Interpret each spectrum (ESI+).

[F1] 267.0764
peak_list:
  55.0173: 69  # C3H3O+
  57.0331: 66  # C3H5O+
  57.0512: 45
  61.0108: 51  # C2H5S+
  78.0195: 50  # CH4NO3+
  81.0469: 100
  84.9583: 37
  86.0996: 19
  95.9541: 19
  98.0087: 46
  98.0618: 81
  110.0479: 18
  111.0936: 20
  113.0083: 26
  114.0881: 29
  120.0313: 28
  121.0327: 35  # C4H9O2S+
  122.0810: 32  # C4H12NO3+
  123.0928: 48  # C7H11N2+
  134.0634: 57  # C5H12NOS+
  135.0930: 24
  152.0915: 35
  159.0080: 17  # C4H8NaO3S+
  166.1231: 13  # C10H16NO+
  170.0744: 8
  206.9829: 14
  210.0004: 39
  240.0780: 20
Interpretation: Best ion formula, uncertain: C10H16N2NaO3S+. This scan alone may not settle the call. Retention 24 s.
Candidates for C10H16N2O3S [M+Na]+, with the chance of each: 0.26 Cyclo(L-Pro-OMet), C[S+]([O-])CCC1NC(=O)C2CCCN2C1=O; 0.74 none of these

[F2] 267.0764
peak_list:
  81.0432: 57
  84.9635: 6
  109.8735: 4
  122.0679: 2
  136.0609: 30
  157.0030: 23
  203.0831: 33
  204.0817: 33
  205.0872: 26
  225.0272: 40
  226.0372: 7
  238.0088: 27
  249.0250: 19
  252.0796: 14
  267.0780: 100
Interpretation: Best ion formula, uncertain: C10H16N2NaO3S+. This scan alone may not settle the call. Retention 27 s.

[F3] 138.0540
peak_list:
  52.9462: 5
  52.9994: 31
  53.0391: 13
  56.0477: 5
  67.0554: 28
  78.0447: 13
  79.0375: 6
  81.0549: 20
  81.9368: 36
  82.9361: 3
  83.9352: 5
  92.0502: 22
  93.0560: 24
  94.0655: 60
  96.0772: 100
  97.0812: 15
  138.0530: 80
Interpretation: The ion is C7H8NO2+. This scan alone may not settle the call. Retention 18 s.

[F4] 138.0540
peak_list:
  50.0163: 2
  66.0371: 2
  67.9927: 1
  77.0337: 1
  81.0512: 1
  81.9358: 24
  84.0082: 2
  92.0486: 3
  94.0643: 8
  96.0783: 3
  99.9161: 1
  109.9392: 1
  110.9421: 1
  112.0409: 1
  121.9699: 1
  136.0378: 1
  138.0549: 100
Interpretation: The ion is C7H8NO2+. This scan alone may not settle the call. Retention 14 s.

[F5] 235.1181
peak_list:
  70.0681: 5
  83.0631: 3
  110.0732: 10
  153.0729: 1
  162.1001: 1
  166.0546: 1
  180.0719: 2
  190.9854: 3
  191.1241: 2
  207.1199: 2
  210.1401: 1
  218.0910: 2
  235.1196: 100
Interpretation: [M+H]+ of C11H14N4O2, probably Cyclo(his-pro), O=C1C(Cc2cnc[nH]2)N=C(O)C2CCCN12. Retention 23 s.

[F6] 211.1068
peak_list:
  70.0644: 13  # C4H8N+
  86.0557: 8
  111.0925: 1  # C6H11N2+
  114.0542: 6  # C5H8NO2+
  125.1099: 1
  139.1183: 3
  141.0626: 1
  149.8868: 2
  155.0741: 1
  184.1149: 1
  211.1061: 100  # C10H15N2O3+ (precursor)
Interpretation: Tentatively Cyclic-Pro-hyp, O=C1C2CC(O)CN2C(=O)C2CCCN12 or a related isomer (C10H14N2O3, [M+H]+). This scan alone may not settle the call. Retention 25 s.
Candidates for C10H14N2O3 [M+H]+, with the chance of each: 0.56 Cyclic-Pro-hyp, O=C1C2CC(O)CN2C(=O)C2CCCN12; 0.44 none of these

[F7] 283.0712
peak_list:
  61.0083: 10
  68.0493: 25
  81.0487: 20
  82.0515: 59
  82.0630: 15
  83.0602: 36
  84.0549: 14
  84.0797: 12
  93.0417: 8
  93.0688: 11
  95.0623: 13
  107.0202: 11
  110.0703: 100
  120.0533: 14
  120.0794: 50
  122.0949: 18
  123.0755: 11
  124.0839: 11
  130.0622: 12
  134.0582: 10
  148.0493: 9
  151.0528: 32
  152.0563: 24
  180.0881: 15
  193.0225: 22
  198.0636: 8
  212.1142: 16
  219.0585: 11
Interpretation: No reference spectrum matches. No formula scored well. Low-mass fragments fit 84.0797 C5H10N+, 83.0602 C4H7N2+. Retention 22 s.

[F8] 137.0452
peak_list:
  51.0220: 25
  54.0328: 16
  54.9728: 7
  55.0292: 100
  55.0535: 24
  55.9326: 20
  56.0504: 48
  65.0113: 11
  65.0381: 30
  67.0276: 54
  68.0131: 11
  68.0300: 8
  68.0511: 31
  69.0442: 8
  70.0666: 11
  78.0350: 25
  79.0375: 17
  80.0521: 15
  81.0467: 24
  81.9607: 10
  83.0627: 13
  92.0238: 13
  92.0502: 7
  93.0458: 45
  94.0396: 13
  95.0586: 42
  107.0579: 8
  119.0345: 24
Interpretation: [M+H]+ of C5H4N4O; best candidate, uncertain: Allopurinol, Oc1ncnc2n[nH]cc12. Retention 29 s.

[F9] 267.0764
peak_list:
  70.0614: 42
  94.0661: 14  # C6H8N+
  101.9499: 19
  176.0531: 75  # C10H10NS+
  177.0517: 22  # C8H10NaO3+
  178.1174: 27
  203.0734: 100  # C9H15O3S+
  205.1004: 13
  206.0900: 18
  208.9951: 14
  210.1360: 29
  211.1411: 28
  221.0664: 15
  225.0273: 15
  253.1632: 15
Interpretation: Best ion formula, uncertain: C10H16N2NaO3S+. This scan alone may not settle the call. Retention 25 s.
Candidates for C10H16N2O3S [M+Na]+, with the chance of each: 0.26 Cyclo(L-Pro-OMet), C[S+]([O-])CCC1NC(=O)C2CCCN2C1=O; 0.74 none of these

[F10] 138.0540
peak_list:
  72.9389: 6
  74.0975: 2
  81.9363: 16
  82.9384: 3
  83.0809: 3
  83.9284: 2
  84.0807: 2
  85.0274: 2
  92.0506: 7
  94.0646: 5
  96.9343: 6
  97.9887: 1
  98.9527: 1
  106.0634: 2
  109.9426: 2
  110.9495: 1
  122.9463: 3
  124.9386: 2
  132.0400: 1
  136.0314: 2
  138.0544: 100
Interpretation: Best ion formula, uncertain: C7H8NO2+. Retention 6 s.

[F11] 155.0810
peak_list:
  58.0264: 12
  70.0640: 100  # C4H8N+
  71.0491: 7  # C4H7O+
  71.0687: 5
  77.0364: 3
  82.0654: 28  # C5H8N+
  83.0689: 3
  85.0381: 6  # C3H5N2O+
  94.0648: 5  # C6H8N+
  97.9883: 9
  110.0804: 16
  111.0875: 5
  127.0882: 37
  155.0791: 42
Interpretation: Ion C7H11N2O2+, likely [M+H]+ of C7H10N2O2; structure open. This scan alone may not settle the call. Retention 27 s.
Candidates for C7H10N2O2 [M+H]+, with the chance of each: 0.11 Cyclo-prolylglycine, O=C1NCC(=O)N2CCCC12; 0.05 3-prop-2-enylpiperazine-2,5-dione, C=CCC1NC(=O)CNC1=O; 0.03 3-propan-2-ylidenepiperazine-2,5-dione, CC(C)=C1NC(=O)CNC1=O; 0.81 none of these

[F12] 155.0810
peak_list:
  54.0330: 8  # C3H4N+
  58.0633: 4
  65.0350: 15
  67.0412: 10
  69.0450: 5  # C3H5N2+
  70.0648: 100  # C4H8N+
  80.0516: 7
  82.0658: 6  # C5H8N+
  94.0650: 14  # C6H8N+
  105.0420: 3
  124.0676: 19
  130.0605: 5
Interpretation: Tentatively Cyclo-prolylglycine, O=C1NCC(=O)N2CCCC12 or a related isomer (C7H10N2O2, [M+H]+). Likely class: Carboxylic acids and derivatives. Retention 27 s.
Candidates for C7H10N2O2 [M+H]+, with the chance of each: 0.50 Cyclo-prolylglycine, O=C1NCC(=O)N2CCCC12; 0.08 3-[(2S)-pyrrolidin-2-yl]-2H-1,2-oxazol-5-one, O=c1cc(C2CCCN2)[nH]o1; 0.42 none of these

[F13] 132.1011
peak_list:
  55.0184: 8  # C3H3O+
  58.0653: 59  # C3H8N+
  59.0734: 50
  60.0803: 32  # C3H10N+
  70.0609: 7
  73.0278: 30  # C3H5O2+
  74.0566: 13
  88.0774: 4
  107.0512: 14
  108.0512: 5
  117.0812: 2
  119.9879: 4
  132.1004: 100  # C6H14NO2+ (precursor)
Interpretation: Ion C6H14NO2+, likely [M+H]+ of C6H13NO2; structure open. Retention 12 s.
Candidates for C6H13NO2 [M+H]+, with the chance of each: 0.55 Beta-alanine betaine, C[N+](C)(C)CCC(=O)[O-]; 0.45 none of these

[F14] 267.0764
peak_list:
  54.0344: 27  # C3H4N+
  56.0486: 19  # C3H6N+
  56.9614: 39
  60.0007: 18
  69.0320: 40
  69.0662: 14
  70.0638: 20  # C4H8N+
  71.9507: 17
  84.9604: 100
  86.0568: 20
  92.0483: 17
  95.0629: 14
  96.0853: 35
  97.9913: 15
  120.0560: 31
  122.0688: 42
  122.1034: 24
  126.0935: 13
  130.0018: 26
  139.0956: 21
  141.9908: 15
  148.0699: 15
  149.0773: 17
  150.9853: 15
  160.9796: 17
  162.0343: 32  # C7H9NNaS+
  163.9482: 28
  193.0766: 22  # C8H14N2NaS+
Interpretation: Best ion formula, uncertain: C10H16N2NaO3S+. This scan alone may not settle the call. Retention 27 s.
Candidates for C10H16N2O3S [M+Na]+, with the chance of each: 0.26 Cyclo(L-Pro-OMet), C[S+]([O-])CCC1NC(=O)C2CCCN2C1=O; 0.74 none of these

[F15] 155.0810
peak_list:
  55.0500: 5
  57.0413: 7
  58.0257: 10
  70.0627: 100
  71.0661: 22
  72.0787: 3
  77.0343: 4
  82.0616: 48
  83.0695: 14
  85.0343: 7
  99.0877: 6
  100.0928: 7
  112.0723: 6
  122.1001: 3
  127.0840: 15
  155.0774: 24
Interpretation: The ion is C7H11N2O2+. This scan alone may not settle the call. Much of the strong signal is not assigned to this ion. Retention 25 s.

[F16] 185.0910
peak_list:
  56.0470: 12
  58.0640: 100  # C3H8N+
  59.9303: 9
  68.0471: 5
  80.0478: 24  # C5H6N+
  82.0092: 50
  86.0614: 26
  90.0504: 10
  91.0515: 25  # C2H7N2O2+
  101.0391: 16
  115.0550: 5
  131.0439: 13  # C4H7N2O3+
  167.0556: 12
Interpretation: Ion C8H13N2O3+, likely [M+H]+ of C8H12N2O3; structure open. This scan alone may not settle the call. Retention 29 s.
Candidates for C8H12N2O3 [M+H]+, with the chance of each: 0.09 S,R,R-cyclo(Ala, OHPro), CC1N=C(O)C2CC(O)CN2C1=O; 0.04 pentizidone, CC(=O)C=C(C)NC1CON=C1O; 0.87 none of these

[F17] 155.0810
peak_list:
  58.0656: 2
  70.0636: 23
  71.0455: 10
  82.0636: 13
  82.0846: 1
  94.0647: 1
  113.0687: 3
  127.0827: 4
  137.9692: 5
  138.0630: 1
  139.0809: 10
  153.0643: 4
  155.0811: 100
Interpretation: Ion C7H11N2O2+, likely [M+H]+ of C7H10N2O2; structure open. Retention 26 s.

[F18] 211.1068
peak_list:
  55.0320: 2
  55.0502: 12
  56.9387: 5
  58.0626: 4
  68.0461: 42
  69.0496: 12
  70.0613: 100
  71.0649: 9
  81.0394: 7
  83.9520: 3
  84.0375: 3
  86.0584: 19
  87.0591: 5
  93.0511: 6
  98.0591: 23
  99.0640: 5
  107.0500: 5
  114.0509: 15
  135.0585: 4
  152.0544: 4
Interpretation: The ion is C10H15N2O3+. This scan alone may not settle the call. Retention 25 s.

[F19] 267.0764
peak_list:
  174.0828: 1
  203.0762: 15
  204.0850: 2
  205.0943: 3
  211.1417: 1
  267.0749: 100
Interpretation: Best ion formula, uncertain: C10H16N2NaO3S+. This scan alone may not settle the call. Retention 25 s.

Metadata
Species: Antarctic bacteria
MS platform: Agilent QTOF
Preparation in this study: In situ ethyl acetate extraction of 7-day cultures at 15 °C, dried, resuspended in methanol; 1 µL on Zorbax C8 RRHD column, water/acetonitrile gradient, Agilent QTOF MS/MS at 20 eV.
Medium: M1
Treatment: sodium nitroprusside (SNP)
Study: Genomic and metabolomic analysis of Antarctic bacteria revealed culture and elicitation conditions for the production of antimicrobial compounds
